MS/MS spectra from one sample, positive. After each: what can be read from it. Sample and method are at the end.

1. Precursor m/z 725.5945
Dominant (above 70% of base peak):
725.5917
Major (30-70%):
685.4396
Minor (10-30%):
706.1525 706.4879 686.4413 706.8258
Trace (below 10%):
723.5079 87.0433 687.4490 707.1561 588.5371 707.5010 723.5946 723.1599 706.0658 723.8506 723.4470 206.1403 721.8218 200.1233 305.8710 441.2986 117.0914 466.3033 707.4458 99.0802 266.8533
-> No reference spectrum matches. Formula: undetermined. By mass alone: 117.0914 C6H13O2+, 87.0433 C4H7O2+. Retention 639 s.

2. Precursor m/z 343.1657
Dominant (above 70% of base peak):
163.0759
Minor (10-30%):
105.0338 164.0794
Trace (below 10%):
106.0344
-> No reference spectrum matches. Tentative formulas, best first: C19H23N2O4+ (score 0.66, explains 59%). If right, neutral C19H22N2O4, [M+H]+. Retention 713 s.

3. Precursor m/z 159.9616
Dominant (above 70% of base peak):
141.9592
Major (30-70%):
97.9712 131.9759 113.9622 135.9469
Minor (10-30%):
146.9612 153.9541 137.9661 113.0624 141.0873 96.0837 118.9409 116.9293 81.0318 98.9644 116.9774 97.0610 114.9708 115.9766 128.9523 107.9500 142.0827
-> Reads as inorganic or metal-containing ion. Retention 750 s.

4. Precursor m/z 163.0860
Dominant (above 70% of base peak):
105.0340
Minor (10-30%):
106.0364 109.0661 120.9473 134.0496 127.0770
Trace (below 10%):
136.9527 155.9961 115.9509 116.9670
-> Best ion formula, uncertain: C9H11N2O+. This scan alone may not settle the call. Retention 773 s.

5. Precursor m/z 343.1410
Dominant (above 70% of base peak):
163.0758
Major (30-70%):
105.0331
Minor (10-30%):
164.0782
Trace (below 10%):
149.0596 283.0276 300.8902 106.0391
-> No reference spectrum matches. Tentative formulas, best first: C17H19N4O4+ (score 0.13, explains 59%). Retention 717 s.

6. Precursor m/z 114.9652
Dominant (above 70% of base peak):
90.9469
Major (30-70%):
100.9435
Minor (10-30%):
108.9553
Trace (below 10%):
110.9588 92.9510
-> Reads as inorganic or metal-containing ion. Retention 700 s.

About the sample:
Sample origin: Homo sapiens
Instrument: maXis
Material: feces
Data set: Danone fermentation study
